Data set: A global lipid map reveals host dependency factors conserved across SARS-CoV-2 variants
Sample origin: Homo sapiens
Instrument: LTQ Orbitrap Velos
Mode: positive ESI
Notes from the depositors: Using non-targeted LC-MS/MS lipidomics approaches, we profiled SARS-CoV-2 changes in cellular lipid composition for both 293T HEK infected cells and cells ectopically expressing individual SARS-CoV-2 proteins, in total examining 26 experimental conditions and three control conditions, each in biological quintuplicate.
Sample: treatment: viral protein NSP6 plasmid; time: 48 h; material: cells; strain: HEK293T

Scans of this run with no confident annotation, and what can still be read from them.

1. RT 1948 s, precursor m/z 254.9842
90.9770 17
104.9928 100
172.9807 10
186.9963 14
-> Likely salt cluster ion: C5H7O6Na4+.

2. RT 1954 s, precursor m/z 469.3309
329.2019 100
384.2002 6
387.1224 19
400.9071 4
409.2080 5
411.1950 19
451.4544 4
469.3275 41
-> Tentative composition C28H46NaO4+. A better scan would help confirm this. Some main peaks are unassigned, so the spectrum may be mixed.

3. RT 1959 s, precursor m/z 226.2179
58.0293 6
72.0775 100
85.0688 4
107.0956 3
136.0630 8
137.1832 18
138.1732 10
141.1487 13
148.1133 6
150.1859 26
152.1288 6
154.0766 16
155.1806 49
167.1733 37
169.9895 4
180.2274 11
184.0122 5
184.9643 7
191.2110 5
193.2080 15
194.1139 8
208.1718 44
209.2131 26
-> Tentative composition C14H28NO+. A better scan would help confirm this. Some main peaks are unassigned, so the spectrum may be mixed.

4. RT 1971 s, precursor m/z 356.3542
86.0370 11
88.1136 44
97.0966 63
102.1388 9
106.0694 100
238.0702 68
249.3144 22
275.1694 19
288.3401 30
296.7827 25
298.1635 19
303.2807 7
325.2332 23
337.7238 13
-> Tentative composition C22H46NO2+. Some main peaks are unassigned, so the spectrum may be mixed.

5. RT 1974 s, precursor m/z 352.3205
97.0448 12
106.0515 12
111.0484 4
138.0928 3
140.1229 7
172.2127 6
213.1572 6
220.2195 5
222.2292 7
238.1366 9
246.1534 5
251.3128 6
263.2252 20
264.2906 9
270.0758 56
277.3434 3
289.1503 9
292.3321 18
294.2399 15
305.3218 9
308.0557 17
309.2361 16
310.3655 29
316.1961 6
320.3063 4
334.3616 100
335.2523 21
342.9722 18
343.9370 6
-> Composition C20H43NNaO2+; not identified further. This ion alone may not settle the call. Some main peaks are unassigned, so the spectrum may be mixed.

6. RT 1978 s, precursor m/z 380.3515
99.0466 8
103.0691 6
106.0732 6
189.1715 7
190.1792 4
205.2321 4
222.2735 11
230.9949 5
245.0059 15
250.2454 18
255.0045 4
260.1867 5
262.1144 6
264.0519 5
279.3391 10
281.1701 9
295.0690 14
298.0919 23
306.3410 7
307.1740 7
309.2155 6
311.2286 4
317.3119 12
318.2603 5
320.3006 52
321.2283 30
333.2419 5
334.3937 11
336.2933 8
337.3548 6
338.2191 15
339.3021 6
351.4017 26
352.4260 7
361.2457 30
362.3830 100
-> Composition C22H47NNaO2+; not identified further. This ion alone may not settle the call. Some main peaks are unassigned, so the spectrum may be mixed.

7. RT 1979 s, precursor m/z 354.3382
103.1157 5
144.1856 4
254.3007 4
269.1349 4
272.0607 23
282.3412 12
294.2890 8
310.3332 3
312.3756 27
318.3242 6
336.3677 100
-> Tentative composition C22H44NO2+. A better scan would help confirm this. Some main peaks are unassigned, so the spectrum may be mixed.

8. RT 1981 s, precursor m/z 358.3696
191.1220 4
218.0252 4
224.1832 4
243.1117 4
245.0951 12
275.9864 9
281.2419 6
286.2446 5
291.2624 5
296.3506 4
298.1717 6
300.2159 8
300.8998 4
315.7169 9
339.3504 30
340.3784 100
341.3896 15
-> Tentative composition C22H48NO2+.

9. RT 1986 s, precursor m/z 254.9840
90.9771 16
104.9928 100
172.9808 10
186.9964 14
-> Likely salt cluster ion: C5H7O6Na4+.

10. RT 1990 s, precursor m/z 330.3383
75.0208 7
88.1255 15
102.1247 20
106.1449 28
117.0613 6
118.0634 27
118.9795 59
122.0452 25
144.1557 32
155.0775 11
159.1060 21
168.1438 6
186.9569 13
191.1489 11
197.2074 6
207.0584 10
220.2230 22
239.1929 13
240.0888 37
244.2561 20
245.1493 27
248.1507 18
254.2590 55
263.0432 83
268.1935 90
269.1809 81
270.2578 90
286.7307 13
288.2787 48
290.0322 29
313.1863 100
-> Tentative composition C20H44NO2+. Some main peaks are unassigned, so the spectrum may be mixed.

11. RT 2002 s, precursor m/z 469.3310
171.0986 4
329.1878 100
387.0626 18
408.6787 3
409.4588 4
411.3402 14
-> Tentative composition C28H46NaO4+. A better scan would help confirm this. Some main peaks are unassigned, so the spectrum may be mixed.

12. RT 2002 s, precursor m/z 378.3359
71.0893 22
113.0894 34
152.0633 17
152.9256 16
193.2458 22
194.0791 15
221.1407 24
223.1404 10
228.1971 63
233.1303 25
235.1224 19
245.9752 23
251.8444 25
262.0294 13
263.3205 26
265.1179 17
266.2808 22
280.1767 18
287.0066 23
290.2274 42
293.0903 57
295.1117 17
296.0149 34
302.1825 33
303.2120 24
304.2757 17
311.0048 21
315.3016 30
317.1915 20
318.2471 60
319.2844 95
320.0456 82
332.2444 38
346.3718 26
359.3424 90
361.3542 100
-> Tentative composition C22H45NNaO2+. This ion alone may not settle the call. Some main peaks are unassigned, so the spectrum may be mixed.

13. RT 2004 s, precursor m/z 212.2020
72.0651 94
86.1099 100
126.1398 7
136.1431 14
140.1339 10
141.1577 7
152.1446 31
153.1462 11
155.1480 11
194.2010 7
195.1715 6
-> Composition C13H26NO+; not identified further. A better scan would help confirm this.

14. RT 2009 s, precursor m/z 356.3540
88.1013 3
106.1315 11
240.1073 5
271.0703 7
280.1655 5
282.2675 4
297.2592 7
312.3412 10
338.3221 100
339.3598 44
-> Tentative composition C22H46NO2+. A better scan would help confirm this. Some main peaks are unassigned, so the spectrum may be mixed.

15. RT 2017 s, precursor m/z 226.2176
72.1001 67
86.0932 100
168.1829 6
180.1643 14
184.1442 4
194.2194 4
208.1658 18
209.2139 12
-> Tentative composition C14H28NO+. A better scan would help confirm this. Some main peaks are unassigned, so the spectrum may be mixed.

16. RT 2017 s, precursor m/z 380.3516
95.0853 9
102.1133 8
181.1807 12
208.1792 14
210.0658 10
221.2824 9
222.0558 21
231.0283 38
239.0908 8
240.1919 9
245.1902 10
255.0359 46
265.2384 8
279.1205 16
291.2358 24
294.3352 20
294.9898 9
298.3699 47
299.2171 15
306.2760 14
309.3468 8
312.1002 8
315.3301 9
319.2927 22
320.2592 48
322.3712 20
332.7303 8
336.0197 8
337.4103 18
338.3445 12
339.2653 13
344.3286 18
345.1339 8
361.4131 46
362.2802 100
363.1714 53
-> Tentative composition C22H47NNaO2+. This ion alone may not settle the call. Some main peaks are unassigned, so the spectrum may be mixed.
